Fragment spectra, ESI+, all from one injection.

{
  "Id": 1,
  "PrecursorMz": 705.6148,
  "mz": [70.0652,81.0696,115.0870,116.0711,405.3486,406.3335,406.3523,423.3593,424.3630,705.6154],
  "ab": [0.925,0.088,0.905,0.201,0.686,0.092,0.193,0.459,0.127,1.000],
  "annotation": ["C4H8N+","C6H9+","C5H11N2O+","C5H10NO2+","C25H45N2O2+","C25H44NO3+","","C25H47N2O3+","","C43H81N2O5+ (precursor)"]
}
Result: C43H81N2O5+; most likely C43H80N2O5 as [M+H]+. No structure assigned. RT 1210 s.
Candidates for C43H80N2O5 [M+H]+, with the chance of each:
- CCCCCCCCC=CCCCCCCCC(=O)OC(CCCCCCCC=CCCCCCCCC)CC(=O)NC(CCCN)C(=O)O (in silico) (0.16)
- not listed (0.84)

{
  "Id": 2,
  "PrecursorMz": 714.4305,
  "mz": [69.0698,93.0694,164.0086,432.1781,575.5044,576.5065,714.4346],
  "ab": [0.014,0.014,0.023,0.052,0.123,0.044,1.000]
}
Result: Small ions: 93.0694 C7H9+, 69.0698 C5H9+. RT 1248 s.

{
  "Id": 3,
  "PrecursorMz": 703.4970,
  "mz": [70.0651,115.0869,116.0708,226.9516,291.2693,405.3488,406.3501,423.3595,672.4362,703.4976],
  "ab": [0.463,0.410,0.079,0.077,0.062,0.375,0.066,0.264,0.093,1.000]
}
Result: Small ions: 116.0708 C5H10NO2+, 115.0869 C5H11N2O+, 70.0651 C4H8N+. Often a marker: 70.0651 (proline immonium); isomers are possible. Tentative formulas, best first: C34H67N6O9+ (79% of fragment height). RT 1265 s.

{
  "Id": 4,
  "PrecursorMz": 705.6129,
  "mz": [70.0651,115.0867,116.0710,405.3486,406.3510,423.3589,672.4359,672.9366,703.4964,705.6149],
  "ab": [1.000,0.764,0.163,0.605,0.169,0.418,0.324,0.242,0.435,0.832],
  "annotation": ["C4H8N+","C5H11N2O+","C5H10NO2+","C25H45N2O2+","","C25H47N2O3+","","","","C43H81N2O5+ (precursor)"]
}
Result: C43H81N2O5+; most likely C43H80N2O5 as [M+H]+. No structure assigned. Likely class: Carboxylic acids and derivatives. RT 1268 s.
Candidates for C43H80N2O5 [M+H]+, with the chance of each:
- CCCCCCCCC=CCCCCCCCC(=O)OC(CCCCCCCC=CCCCCCCCC)CC(=O)NC(CCCN)C(=O)O (in silico) (0.16)
- not listed (0.84)

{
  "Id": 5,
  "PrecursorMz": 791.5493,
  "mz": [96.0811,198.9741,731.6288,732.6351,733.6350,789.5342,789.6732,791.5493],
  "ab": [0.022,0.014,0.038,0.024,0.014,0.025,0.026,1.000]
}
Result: Tentative composition C40H80NaO13+. Another ion of the same compound would help confirm this. RT 1268 s.

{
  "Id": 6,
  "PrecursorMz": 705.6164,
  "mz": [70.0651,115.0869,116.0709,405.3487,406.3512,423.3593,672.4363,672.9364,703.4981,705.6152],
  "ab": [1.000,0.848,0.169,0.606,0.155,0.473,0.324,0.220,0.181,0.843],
  "annotation": ["C4H8N+","C5H11N2O+","C5H10NO2+","C25H45N2O2+","","C25H47N2O3+","","","","C43H81N2O5+ (precursor)"]
}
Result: C43H81N2O5+; most likely C43H80N2O5 as [M+H]+. No structure assigned. RT 1269 s.
Candidates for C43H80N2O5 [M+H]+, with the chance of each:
- CCCCCCCCC=CCCCCCCCC(=O)OC(CCCCCCCC=CCCCCCCCC)CC(=O)NC(CCCN)C(=O)O (in silico) (0.16)
- not listed (0.84)

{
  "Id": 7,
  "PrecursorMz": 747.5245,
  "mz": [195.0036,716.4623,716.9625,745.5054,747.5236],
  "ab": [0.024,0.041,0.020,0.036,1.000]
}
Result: Tentative composition C38H76NaO12+. Another ion of the same compound would help confirm this. RT 1270 s.

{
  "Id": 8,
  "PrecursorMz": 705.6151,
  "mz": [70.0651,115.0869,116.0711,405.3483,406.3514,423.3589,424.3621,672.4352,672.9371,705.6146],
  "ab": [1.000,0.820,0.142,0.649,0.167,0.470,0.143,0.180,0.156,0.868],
  "annotation": ["C4H8N+","C5H11N2O+","C5H10NO2+","C25H45N2O2+","","C25H47N2O3+","","","","C43H81N2O5+ (precursor)"]
}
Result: C43H81N2O5+; most likely C43H80N2O5 as [M+H]+. No structure assigned. Likely class: Carboxylic acids and derivatives. RT 1271 s.
Candidates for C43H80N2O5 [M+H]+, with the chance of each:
- CCCCCCCCC=CCCCCCCCC(=O)OC(CCCCCCCC=CCCCCCCCC)CC(=O)NC(CCCN)C(=O)O (in silico) (0.16)
- not listed (0.84)

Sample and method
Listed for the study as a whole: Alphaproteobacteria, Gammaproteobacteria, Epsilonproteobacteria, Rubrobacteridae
MS platform: maXis
Study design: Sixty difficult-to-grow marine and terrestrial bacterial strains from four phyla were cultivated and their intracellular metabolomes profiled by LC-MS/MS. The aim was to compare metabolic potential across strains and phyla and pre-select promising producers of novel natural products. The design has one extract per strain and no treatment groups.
This injection: material: bacterial cells; method: C18 reversed phase, positive ESI, maXis QToF; extract: acetone extract of biomass
Project: A metabolomics toolbox to assess and compare the metabolic potential of unexplored recalcitrant bacteria
Accession: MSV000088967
